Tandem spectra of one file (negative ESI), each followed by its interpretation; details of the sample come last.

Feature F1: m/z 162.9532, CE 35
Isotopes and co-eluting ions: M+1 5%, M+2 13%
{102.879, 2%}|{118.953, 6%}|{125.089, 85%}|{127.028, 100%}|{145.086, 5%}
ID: Ion formula probably C6H3Cl2O-. What was isolated is the M+2 isotope of that ion. Observed at 43.7 min.

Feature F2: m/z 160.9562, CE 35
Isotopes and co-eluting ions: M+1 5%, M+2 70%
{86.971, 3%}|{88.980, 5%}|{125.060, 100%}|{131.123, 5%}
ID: Composition C6H3Cl2O-; not identified further. A better scan would help confirm this. Some main peaks are unassigned, so the spectrum may be mixed. Observed at 43.8 min.

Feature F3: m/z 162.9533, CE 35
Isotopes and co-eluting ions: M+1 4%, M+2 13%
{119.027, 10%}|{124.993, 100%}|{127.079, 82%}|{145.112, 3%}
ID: Ion formula probably C6H3Cl2O-. What was isolated is the M+2 isotope of that ion. Observed at 43.7 min.

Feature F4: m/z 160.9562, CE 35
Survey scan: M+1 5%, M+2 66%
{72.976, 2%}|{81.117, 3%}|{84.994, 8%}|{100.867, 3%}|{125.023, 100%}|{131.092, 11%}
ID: Composition C6H3Cl2O-; not identified further. A better scan would help confirm this. Some main peaks are unassigned, so the spectrum may be mixed. Observed at 43.7 min.

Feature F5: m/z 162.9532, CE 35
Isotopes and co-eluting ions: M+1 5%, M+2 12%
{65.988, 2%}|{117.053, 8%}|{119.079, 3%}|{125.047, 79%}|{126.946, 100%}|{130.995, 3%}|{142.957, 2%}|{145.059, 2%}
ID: Ion formula probably C6H3Cl2O-. What was isolated is the M+2 isotope of that ion. Observed at 43.8 min.

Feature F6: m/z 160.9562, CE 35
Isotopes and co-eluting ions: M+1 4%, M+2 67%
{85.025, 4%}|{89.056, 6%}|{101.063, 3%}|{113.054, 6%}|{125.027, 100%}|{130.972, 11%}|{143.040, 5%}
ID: Composition C6H3Cl2O-; not identified further. A better scan would help confirm this. Some main peaks are unassigned, so the spectrum may be mixed. Observed at 43.8 min.

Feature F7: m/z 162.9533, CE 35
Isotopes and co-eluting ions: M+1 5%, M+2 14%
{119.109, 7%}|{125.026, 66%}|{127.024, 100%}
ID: Ion formula probably C6H3Cl2O-. What was isolated is the M+2 isotope of that ion. Observed at 43.7 min.

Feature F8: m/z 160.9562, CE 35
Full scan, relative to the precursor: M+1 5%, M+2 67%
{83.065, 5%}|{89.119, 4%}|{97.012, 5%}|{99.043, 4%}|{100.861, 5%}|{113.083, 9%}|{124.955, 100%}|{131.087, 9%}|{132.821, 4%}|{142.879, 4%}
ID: Composition C6H3Cl2O-; not identified further. A better scan would help confirm this. Some main peaks are unassigned, so the spectrum may be mixed. Observed at 43.7 min.

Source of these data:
Listed for the study as a whole: Jatropha curcas, blank sample
Instrument: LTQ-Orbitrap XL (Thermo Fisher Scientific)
Sample: dev stage: stage 2; isolate: KDRI2022_SE15_JC0002; organism: Jatropha curcas; tissue: fruit
Title: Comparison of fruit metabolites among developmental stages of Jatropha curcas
